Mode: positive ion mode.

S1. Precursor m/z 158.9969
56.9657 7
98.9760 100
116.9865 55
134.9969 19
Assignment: Reads as inorganic or metal-containing ion. Confidence 0.80. Retention 555 s.

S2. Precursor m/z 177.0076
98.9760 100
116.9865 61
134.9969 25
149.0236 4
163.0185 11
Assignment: Probably not a sample metabolite as such: calcium adduct ion, CaC4H9O5+. Confidence 0.91. Retention 556 s.

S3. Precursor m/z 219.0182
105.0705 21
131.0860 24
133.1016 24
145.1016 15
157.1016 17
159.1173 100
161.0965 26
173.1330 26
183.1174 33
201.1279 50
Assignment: Formula: undetermined. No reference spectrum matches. Retention 556 s.

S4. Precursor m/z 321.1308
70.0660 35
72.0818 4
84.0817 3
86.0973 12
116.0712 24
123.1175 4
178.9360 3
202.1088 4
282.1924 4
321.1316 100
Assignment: Fragments with one fitting formula: 123.1175 C9H15+, 116.0712 C5H10NO2+. Formula: undetermined. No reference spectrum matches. Retention 558 s.

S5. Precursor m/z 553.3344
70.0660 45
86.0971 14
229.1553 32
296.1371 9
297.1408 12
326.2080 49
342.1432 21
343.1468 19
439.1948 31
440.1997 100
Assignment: Likely formula C26H44N6O7 ([M+H]+, ion C26H45N6O7+). A better scan would help confirm this. Confidence 0.84. Retention 559 s.
Annotated peaks: 70.0660 = C4H8N+ | 86.0971 = C5H12N+ | 229.1553 = C11H21N2O3+ | 296.1371 = C12H18N5O4+ | 297.1408 = C9H21N4O7+ | 326.2080 = C16H28N3O4+ | 342.1432 = C15H22N2O7+• | 439.1948 = C18H27N6O7+ loss of C8H18

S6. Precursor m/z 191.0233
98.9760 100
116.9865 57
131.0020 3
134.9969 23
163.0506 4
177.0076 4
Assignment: Probably not a sample metabolite as such: calcium adduct ion, CaC5H11O5+. Confidence 0.88. Retention 559 s.

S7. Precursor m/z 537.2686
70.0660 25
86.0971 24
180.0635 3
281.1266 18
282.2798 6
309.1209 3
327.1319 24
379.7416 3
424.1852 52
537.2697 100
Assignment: Likely formula C24H36N6O8 ([M+H]+, ion C24H37N6O8+). A better scan would help confirm this. Confidence 0.87. Retention 560 s.
Annotated peaks: 70.0660 = C4H8N+ | 86.0971 = C5H12N+ | 281.1266 = C14H19NO5+• | 309.1209 = C13H17N4O5+ | 327.1319 = C13H19N4O6+ | 424.1852 = C18H26N5O7+ loss of C6H11NO | 537.2697 = C24H37N6O8+ precursor

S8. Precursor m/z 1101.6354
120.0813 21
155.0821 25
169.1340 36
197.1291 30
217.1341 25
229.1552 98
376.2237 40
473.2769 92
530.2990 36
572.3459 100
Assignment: Fragments with one fitting formula: 169.1340 C9H17N2O+, 155.0821 C7H11N2O2+, 120.0813 C8H10N+. Possible markers: 120.0813 (phenylalanine immonium). Formula: undetermined. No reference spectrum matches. Retention 560 s.

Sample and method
Source: Bacillus amyloliquefaciens
MS platform: Q Exactive
Preparation in this study: Strains cultured, extracted and analyzed by LC-MS/MS on a Q Exactive.
Strain: GZYCT-4
Dataset: Tiny Earth JGI strains Batch 1
Tags: Tiny Earth, JGI, Antibiotic Discovery
